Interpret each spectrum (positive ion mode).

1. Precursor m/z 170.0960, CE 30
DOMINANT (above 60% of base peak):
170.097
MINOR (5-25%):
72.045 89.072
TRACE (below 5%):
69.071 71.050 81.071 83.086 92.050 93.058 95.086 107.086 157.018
Ion formula C12H12N+; adduct and structure open. RT = 27.8 min

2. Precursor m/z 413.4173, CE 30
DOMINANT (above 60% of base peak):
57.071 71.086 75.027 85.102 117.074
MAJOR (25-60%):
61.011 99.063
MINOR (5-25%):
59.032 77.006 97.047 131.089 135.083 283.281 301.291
Low-mass fragments fit 85.102 C6H13+. Formula: undetermined. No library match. RT = 27.8 min

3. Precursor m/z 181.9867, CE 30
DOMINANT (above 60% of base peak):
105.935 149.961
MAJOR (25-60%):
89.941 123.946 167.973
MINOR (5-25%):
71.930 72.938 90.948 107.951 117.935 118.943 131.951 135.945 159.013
Reads as inorganic or metal-containing ion. RT = 27.8 min

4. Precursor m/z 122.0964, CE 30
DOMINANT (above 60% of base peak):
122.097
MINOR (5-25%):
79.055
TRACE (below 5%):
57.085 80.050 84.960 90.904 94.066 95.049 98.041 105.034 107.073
Tentative composition C8H12N+. RT = 27.8 min

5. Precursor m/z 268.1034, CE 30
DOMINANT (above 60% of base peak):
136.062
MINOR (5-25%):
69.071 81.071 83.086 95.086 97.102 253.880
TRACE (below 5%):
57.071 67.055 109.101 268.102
Tentatively Adenosine, Nc1ncnc2c1ncn2C1OC(CO)C(O)C1O (C10H13N5O4, [M+H]+). RT = 27.8 min.
Structure candidates for C10H13N5O4 [M+H]+, most likely first: Adenosine, Nc1ncnc2c1ncn2C1OC(CO)C(O)C1O (54%); something else (46%)
Annotated peaks: 57.071: C4H9+; 69.071: C5H9+; 81.071: C6H9+; 83.086: C6H11+; 95.086: C7H11+; 97.102: C7H13+; 136.062: C5H6N5+; 268.102: precursor

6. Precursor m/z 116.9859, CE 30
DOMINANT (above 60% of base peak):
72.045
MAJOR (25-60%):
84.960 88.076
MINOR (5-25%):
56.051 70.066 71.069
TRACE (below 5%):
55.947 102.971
Mass differences fit CH4O to 84.960. Formula: undetermined. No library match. RT = 27.8 min

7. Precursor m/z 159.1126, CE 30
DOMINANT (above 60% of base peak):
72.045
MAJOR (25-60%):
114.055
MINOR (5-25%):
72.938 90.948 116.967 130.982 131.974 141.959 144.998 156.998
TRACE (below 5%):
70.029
[M+H]+ of C7H14N2O2; a weak lead is N,N-dimethylmorpholine-4-carboxamide, CN(C)C(=O)N1CCOCC1 or something close to it. RT = 27.8 min.
Structure candidates for C7H14N2O2 [M+H]+, most likely first: N,N-dimethylmorpholine-4-carboxamide, CN(C)C(=O)N1CCOCC1 (48%); something else (52%)
Annotated peaks: 72.045: C3H6NO+ (loss of C4H9NO); 114.055: C5H8NO2+ (loss of C2H7N)

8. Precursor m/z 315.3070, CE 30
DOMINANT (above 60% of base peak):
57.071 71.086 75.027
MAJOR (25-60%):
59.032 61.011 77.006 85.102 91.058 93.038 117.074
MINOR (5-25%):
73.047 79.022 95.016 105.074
Low-mass fragments fit 85.102 C6H13+. Formula: undetermined. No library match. RT = 27.8 min

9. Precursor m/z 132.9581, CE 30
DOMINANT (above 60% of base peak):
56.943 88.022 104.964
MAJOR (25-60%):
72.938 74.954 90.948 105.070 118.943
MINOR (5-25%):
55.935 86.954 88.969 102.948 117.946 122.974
Reads as inorganic or metal-containing ion. RT = 27.8 min

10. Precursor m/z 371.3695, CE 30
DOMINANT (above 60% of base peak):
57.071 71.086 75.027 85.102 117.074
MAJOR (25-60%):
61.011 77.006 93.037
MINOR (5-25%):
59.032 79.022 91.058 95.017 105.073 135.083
Low-mass fragments fit 85.102 C6H13+, 71.086 C5H11+. Formula: undetermined. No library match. RT = 27.8 min

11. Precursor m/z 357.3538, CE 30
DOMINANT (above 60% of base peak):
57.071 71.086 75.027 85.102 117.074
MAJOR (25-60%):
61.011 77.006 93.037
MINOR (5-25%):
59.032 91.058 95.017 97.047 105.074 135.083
Low-mass fragments fit 85.102 C6H13+, 71.086 C5H11+. Formula: undetermined. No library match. RT = 27.8 min

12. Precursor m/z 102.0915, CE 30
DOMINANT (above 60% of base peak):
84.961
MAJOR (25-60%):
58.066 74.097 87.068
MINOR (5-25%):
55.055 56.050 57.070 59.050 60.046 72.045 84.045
Tentative composition C5H12NO+. RT = 27.8 min.
Annotated peaks: 55.055: C4H7+ (loss of CH5NO); 56.050: C3H6N+ (loss of C2H6O); 57.070: C4H9+ (loss of CH3NO); 58.066: C3H8N+ (loss of C2H4O); 59.050: C3H7O+ (loss of C2H5N); 72.045: C3H6NO+ (loss of C2H6); 74.097: C4H12N+ (loss of CO)

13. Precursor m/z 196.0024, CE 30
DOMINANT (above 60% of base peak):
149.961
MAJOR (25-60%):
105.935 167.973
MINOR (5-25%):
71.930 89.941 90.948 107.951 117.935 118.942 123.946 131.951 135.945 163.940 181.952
Reads as inorganic or metal-containing ion. RT = 27.9 min

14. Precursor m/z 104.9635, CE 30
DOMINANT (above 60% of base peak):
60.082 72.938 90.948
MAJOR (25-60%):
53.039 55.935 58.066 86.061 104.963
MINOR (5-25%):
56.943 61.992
Reads as iron adduct ion (FeCH5O2+). RT = 27.9 min

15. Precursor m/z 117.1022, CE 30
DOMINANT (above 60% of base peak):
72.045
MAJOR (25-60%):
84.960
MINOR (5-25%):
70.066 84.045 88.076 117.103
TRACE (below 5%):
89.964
Ion C5H13N2O+, likely [M+H]+ of C5H12N2O; structure open. The spectrum may be mixed. RT = 27.9 min.
Structure candidates for C5H12N2O [M+H]+, most likely first: Tetramethylurea, CN(C)C(=O)N(C)C (56%); something else (44%)
Annotated peaks: 70.066: C4H8N+ (loss of CH5NO); 72.045: C3H6NO+ (loss of C2H7N); 88.076: C4H10NO+ (loss of CH3N); 117.103: precursor

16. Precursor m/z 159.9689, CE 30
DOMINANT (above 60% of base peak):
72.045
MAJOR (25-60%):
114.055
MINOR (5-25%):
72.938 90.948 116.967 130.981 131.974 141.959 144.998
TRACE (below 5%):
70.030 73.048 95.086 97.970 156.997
Reads as inorganic or metal-containing ion. This scan alone may not settle the call. RT = 27.9 min

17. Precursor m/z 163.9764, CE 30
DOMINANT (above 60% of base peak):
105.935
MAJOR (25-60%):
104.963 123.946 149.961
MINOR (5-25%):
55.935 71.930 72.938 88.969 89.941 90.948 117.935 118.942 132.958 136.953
Reads as inorganic or metal-containing ion. RT = 27.9 min

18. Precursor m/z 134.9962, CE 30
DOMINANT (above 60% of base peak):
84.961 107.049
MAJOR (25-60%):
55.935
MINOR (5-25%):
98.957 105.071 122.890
Formula: undetermined. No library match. RT = 27.9 min

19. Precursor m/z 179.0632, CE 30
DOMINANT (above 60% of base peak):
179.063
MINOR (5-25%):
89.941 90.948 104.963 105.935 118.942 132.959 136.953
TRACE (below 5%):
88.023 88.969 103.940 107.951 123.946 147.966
Reads as inorganic or metal-containing ion. RT = 27.9 min

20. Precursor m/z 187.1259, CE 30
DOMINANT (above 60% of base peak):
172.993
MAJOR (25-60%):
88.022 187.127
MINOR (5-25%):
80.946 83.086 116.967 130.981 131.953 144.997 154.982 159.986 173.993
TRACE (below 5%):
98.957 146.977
Ion C9H19N2S+, likely [M+H]+ of C9H18N2S; structure open. Much of the strong signal is not assigned to this ion. The spectrum may be mixed. RT = 27.9 min

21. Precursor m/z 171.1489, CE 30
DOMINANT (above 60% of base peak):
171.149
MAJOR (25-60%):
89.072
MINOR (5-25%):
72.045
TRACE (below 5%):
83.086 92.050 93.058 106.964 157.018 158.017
Tentatively 3-Cyclohexyl-1,1-dimethylurea, CN(C)C(=O)NC1CCCCC1 (C9H18N2O, [M+H]+). RT = 27.9 min.
Structure candidates for C9H18N2O [M+H]+, most likely first: 3-Cyclohexyl-1,1-dimethylurea, CN(C)C(=O)NC1CCCCC1 (64%); something else (36%)
Annotated peaks: 72.045: C3H6NO+ (loss of C6H13N); 83.086: C6H11+ (loss of C3H8N2O); 89.072: C3H9N2O+ (loss of C6H10); 92.050: C6H6N+ (loss of C3H13NO); 171.149: precursor

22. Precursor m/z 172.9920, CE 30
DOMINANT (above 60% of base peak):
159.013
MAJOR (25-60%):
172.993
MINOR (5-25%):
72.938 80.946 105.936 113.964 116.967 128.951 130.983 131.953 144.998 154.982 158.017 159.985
Reads as inorganic or metal-containing ion. RT = 27.9 min

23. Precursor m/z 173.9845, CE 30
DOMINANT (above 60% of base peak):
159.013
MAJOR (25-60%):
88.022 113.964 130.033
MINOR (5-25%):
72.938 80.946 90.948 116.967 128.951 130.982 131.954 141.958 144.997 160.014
Reads as inorganic or metal-containing ion. RT = 27.9 min

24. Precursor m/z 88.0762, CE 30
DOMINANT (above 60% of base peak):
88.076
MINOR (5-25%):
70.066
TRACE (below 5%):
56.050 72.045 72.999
Ion formula C4H10NO+; adduct and structure open. RT = 27.9 min.
Structure candidates, most likely first: Diethanolamine, OCCNCCO as [M+H-H2O]+ (28%); 1,2-dimethylaziridin-2-ol, CN1CC1(C)O as [M+H]+ (5%); 2-(1-Aziridinyl)ethanol, OCCN1CC1 as [M+H]+ (4%); something else (63%)
Annotated peaks: 70.066: C4H8N+ (loss of H2O); 88.076: precursor

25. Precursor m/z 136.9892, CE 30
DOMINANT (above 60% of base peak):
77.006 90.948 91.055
Reads as inorganic or metal-containing ion. This scan alone may not settle the call. RT = 27.9 min

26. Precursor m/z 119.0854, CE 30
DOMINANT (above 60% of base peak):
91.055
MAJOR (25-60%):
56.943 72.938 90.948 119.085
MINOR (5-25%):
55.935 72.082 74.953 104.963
Ion formula C9H11+; adduct and structure open. Possibly formed in the source. The spectrum may be mixed. RT = 27.9 min

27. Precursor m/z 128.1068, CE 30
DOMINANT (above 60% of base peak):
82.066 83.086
[M+H]+ of C7H13NO; a weak lead is N-Cyclohexylformamide, O=CNC1CCCCC1 or something close to it. This scan alone may not settle the call. RT = 27.9 min.
Structure candidates for C7H13NO [M+H]+, most likely first: N-Cyclohexylformamide, O=CNC1CCCCC1 (43%); Cyclohexanecarboxamide, NC(=O)C1CCCCC1 (11%); something else (46%)
Annotated peaks: 82.066: C5H8N+ (loss of C2H6O); 83.086: C6H11+ (loss of CH3NO)

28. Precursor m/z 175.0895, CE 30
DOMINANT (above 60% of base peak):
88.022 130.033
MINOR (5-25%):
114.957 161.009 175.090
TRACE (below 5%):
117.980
Ion C7H15N2OS+, likely [M+H]+ of C7H14N2OS; structure open. RT = 27.9 min.
Structure candidates for C7H14N2OS [M+H]+, most likely first: N,N-dimethylmorpholine-4-carbothioamide, CN(C)C(=S)N1CCOCC1 (36%); something else (64%)
Annotated peaks: 88.022: C3H6NS+ (loss of C4H9NO); 130.033: C5H8NOS+ (loss of C2H7N); 175.090: precursor

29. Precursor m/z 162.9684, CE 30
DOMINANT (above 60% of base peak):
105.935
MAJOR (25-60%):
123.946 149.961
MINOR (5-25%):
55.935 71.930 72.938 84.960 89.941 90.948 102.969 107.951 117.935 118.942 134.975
Reads as inorganic or metal-containing ion. RT = 27.9 min

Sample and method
Species: Homo sapiens
Instrument: Agilent 6545 QTOF
Genotype: control (empty vector)
Extract: 80% methanol
Strain: MDA-MB-231
Material: breast cancer cells
Sample: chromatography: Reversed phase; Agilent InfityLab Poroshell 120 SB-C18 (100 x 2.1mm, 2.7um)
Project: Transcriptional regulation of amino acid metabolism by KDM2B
